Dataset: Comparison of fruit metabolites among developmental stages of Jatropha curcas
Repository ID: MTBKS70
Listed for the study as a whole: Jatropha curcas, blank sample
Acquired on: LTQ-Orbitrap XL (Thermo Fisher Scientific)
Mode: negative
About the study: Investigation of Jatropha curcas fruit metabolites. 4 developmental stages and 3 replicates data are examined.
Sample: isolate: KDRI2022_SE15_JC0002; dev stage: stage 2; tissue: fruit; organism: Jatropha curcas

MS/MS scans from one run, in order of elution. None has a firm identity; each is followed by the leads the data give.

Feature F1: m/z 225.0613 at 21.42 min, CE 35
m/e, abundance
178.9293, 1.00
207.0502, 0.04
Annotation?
Tentative composition C7H13O8-. A better scan would help confirm this. Some main peaks are unassigned, so the spectrum may be mixed.

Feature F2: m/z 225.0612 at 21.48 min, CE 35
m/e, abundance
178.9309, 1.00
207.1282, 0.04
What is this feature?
Tentative composition C7H13O8-. A better scan would help confirm this. Some main peaks are unassigned, so the spectrum may be mixed.

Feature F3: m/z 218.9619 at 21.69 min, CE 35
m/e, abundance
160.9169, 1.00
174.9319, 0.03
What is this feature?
Tentative composition C8H5Cl2O3-. A better scan would help confirm this. Some main peaks are unassigned, so the spectrum may be mixed.
